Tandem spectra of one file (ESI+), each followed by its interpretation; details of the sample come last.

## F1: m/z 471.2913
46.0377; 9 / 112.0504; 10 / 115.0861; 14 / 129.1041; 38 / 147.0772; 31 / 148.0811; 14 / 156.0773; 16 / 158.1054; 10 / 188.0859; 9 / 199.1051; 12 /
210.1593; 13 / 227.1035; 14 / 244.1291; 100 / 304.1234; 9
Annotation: C21H39N6O6+; most likely C21H38N6O6 as [M+H]+. No structure assigned. A better scan would help confirm this. It comes off at 0.6 min.
Structure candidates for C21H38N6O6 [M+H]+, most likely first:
  CC(C)C(NC(=O)C(N)CCCCN)C(=O)N1CCCC1C(=O)NC(CCC(N)=O)C(=O)O (in silico), p=0.14
  not listed, p=0.86
Annotated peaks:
  112.0504 = C4H6N3O+
  115.0861 = C5H11N2O+
  147.0772 = C5H11N2O3+
  210.1593 = C11H20N3O+
  244.1291 = C10H18N3O4+
  304.1234 = C10H18N5O6+

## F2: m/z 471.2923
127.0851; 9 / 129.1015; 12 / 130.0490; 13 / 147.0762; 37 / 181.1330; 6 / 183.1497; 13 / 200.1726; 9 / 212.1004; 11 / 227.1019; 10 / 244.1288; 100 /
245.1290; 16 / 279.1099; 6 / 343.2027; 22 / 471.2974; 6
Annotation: C21H39N6O6+; most likely C21H38N6O6 as [M+H]+. No structure assigned. A better scan would help confirm this. It comes off at 0.6 min.
Structure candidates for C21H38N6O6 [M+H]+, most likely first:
  CC(C)C(NC(=O)C(N)CCCCN)C(=O)N1CCCC1C(=O)NC(CCC(N)=O)C(=O)O (in silico), p=0.14
  not listed, p=0.86
Annotated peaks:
  129.1015 = C6H13N2O+
  130.0490 = C5H8NO3+
  147.0762 = C5H11N2O3+
  181.1330 = C10H17N2O+
  183.1497 = C10H19N2O+
  244.1288 = C10H18N3O4+
  245.1290 = C14H17N2O2+

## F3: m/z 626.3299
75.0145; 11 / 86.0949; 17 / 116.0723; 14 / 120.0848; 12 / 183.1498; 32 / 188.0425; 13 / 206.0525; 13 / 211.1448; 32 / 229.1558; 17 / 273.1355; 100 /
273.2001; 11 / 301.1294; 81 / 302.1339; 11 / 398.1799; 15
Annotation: C31H44N7O7+; most likely C31H43N7O7 as [M+H]+. No structure assigned. A better scan would help confirm this. It comes off at 4.9 min.
Annotated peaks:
  86.0949 = C5H12N+
  183.1498 = C10H19N2O+
  211.1448 = C11H19N2O2+
  273.2001 = C11H25N6O2+

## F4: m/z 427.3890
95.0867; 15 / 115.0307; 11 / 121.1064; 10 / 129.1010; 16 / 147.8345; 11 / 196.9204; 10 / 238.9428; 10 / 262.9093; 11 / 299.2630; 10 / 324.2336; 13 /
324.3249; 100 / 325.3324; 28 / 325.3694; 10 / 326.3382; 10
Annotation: C25H51N2O3+; most likely C25H50N2O3 as [M+H]+. No structure assigned. It comes off at 7.4 min.
Structure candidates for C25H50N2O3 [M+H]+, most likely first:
  carboxymethyl-dimethyl-[3-(octadecanoylamino)propyl]azanium, CCCCCCCCCCCCCCCCCC(=O)NCCC[N+](C)(C)CC(=O)[O-], p=0.42
  CC(C)CCCCCCCCCCCCCCC(=O)NCCC[N+](C)(C)CC(=O)[O-], p=0.08
  CC(C)CCCCCCCCCCCCCCC(=O)NCCC[N+]1([O-])CCOCC1, p=0.03
  not listed, p=0.47
Annotated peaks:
  129.1010 = C6H13N2O+
  324.3249 = C21H42NO+

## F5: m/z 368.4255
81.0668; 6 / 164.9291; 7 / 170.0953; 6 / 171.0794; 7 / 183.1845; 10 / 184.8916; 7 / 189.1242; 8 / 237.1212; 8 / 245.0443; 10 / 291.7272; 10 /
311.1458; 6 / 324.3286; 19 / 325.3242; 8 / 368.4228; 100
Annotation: Ion formula probably C25H54N+. A better scan would help confirm this. It comes off at 9.3 min.

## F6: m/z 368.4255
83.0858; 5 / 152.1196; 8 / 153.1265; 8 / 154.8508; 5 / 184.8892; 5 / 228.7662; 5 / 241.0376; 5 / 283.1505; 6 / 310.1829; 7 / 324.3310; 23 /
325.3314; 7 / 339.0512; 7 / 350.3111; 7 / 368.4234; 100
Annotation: Ion formula probably C25H54N+. A better scan would help confirm this. It comes off at 9.3 min.

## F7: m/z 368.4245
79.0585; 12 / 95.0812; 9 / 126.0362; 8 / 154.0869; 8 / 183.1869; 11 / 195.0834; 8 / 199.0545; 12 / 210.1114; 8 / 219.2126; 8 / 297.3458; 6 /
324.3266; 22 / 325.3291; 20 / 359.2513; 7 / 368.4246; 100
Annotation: Ion formula probably C25H54N+. A better scan would help confirm this. It comes off at 9.7 min.

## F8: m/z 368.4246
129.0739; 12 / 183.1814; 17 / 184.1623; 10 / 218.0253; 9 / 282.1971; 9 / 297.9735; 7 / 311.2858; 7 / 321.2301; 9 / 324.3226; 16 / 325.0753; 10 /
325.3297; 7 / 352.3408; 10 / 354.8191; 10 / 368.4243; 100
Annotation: Ion formula probably C25H54N+. A better scan would help confirm this. It comes off at 9.7 min.

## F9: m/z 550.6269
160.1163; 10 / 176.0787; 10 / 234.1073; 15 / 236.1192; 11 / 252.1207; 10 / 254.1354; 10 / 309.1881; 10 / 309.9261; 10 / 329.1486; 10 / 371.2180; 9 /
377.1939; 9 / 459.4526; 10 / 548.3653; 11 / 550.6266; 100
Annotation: Ion formula probably C38H80N+. A better scan would help confirm this. It comes off at 9.7 min.

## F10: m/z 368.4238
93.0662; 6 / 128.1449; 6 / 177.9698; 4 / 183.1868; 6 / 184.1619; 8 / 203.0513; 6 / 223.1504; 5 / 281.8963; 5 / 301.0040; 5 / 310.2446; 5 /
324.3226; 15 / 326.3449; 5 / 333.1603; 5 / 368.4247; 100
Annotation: Ion formula probably C25H54N+. A better scan would help confirm this. It comes off at 9.8 min.

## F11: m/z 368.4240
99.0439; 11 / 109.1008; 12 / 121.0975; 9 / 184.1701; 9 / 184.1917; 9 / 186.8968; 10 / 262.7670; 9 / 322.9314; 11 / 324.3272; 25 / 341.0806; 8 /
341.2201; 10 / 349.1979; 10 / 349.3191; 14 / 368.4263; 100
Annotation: Ion formula probably C25H54N+. A better scan would help confirm this. It comes off at 9.8 min.

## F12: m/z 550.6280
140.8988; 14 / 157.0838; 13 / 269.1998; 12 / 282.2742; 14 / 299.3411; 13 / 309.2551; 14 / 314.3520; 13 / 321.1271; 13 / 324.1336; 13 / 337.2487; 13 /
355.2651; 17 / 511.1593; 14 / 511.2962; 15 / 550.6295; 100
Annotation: Ion formula probably C38H80N+. Some main peaks are unassigned, so the spectrum may be mixed. It comes off at 10.0 min.

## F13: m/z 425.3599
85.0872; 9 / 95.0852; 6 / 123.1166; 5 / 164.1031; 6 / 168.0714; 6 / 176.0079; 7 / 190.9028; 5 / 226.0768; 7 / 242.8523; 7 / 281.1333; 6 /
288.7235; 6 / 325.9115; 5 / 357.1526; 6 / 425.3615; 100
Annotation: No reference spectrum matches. No confident formula. Small ions: 123.1166 C9H15+, 95.0852 C7H11+. It comes off at 10.1 min.

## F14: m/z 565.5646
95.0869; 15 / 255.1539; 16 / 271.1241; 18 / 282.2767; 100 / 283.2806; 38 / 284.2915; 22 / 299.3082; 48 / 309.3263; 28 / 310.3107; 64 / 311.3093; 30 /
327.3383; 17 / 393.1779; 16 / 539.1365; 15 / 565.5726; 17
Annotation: Composition C36H73N2O2+; not identified further. A better scan would help confirm this. It comes off at 10.3 min.

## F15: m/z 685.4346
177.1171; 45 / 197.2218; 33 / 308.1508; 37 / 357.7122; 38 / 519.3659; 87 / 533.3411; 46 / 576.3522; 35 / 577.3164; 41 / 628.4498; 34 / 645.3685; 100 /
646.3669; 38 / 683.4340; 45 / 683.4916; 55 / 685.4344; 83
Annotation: Composition C42H63NaO4P+; not identified further. Another ion of the same compound would help confirm this. Some main peaks are unassigned, so the spectrum may be mixed. It comes off at 10.4 min.

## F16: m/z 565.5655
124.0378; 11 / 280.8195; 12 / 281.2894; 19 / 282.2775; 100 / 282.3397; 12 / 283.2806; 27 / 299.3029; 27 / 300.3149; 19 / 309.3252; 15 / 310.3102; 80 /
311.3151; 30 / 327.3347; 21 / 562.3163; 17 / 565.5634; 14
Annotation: Ion formula probably C36H73N2O2+. It comes off at 10.5 min.
Structure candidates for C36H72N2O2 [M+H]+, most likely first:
  N-[2-(hexadecanoylamino)ethyl]octadecanamide, CCCCCCCCCCCCCCCCCC(=O)NCCNC(=O)CCCCCCCCCCCCCCC, p=0.31
  N-[4-(hexadecanoylamino)butyl]hexadecanamide, CCCCCCCCCCCCCCCC(=O)NCCCCNC(=O)CCCCCCCCCCCCCCC, p=0.05
  not listed, p=0.64
Annotated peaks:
  282.2775 = C18H36NO+
  299.3029 = C18H39N2O+
  309.3252 = C20H41N2+
  310.3102 = C20H40NO+
  327.3347 = C20H43N2O+
  565.5634 = precursor

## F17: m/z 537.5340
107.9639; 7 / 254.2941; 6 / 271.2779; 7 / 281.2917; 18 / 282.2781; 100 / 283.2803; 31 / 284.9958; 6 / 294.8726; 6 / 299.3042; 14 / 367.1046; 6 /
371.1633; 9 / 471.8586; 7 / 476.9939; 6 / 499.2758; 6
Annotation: Ion formula probably C34H69N2O2+. It comes off at 10.5 min.
Structure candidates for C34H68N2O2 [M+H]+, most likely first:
  N-[2-(hexadecanoylamino)ethyl]hexadecanamide, CCCCCCCCCCCCCCCC(=O)NCCNC(=O)CCCCCCCCCCCCCCC, p=0.31
  not listed, p=0.69
Annotated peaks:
  282.2781 = C18H36NO+
  299.3042 = C18H39N2O+

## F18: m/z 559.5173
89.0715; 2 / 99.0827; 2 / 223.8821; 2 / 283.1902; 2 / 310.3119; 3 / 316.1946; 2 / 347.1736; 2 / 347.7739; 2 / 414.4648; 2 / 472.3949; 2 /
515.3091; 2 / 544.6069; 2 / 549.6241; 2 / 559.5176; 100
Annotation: Ion formula probably C34H68N2NaO2+. Another ion of the same compound would help confirm this. It comes off at 10.6 min.

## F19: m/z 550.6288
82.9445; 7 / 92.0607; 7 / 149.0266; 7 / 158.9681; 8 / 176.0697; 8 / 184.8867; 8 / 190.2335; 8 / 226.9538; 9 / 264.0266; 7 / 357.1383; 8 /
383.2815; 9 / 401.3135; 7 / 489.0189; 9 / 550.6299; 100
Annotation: Ion formula probably C38H80N+. It comes off at 10.8 min.

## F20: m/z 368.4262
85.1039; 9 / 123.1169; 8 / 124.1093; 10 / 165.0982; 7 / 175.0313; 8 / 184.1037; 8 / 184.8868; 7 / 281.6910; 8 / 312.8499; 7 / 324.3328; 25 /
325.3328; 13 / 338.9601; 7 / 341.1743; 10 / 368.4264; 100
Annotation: Ion formula probably C25H54N+. A better scan would help confirm this. It comes off at 10.9 min.

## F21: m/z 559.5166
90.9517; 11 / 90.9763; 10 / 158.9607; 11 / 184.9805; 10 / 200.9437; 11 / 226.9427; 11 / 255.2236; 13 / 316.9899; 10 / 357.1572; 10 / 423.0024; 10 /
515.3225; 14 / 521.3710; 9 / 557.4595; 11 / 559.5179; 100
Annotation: Ion formula probably C34H68N2NaO2+. Another ion of the same compound would help confirm this. It comes off at 11.1 min.

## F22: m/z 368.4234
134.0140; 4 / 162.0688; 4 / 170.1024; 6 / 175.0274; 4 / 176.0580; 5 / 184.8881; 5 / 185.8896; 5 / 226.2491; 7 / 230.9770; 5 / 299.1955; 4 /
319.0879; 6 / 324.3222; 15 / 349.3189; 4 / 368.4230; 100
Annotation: Ion formula probably C25H54N+. A better scan would help confirm this. It comes off at 12.5 min.

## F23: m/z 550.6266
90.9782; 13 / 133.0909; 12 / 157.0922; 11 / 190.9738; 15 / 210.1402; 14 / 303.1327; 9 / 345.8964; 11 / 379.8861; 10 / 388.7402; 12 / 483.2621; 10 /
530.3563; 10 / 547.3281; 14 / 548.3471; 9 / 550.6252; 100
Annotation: Ion formula probably C38H80N+. A better scan would help confirm this. It comes off at 13.1 min.

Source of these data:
Study organism: Homo sapiens
Instrument: maXis
Preparation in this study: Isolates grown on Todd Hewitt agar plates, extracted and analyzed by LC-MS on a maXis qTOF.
Sample metadata: medium: Todd Hewitt agar; material: clinical isolate from cystic fibrosis patient
Title: CF Strains Todd Hewitt Agar
MassIVE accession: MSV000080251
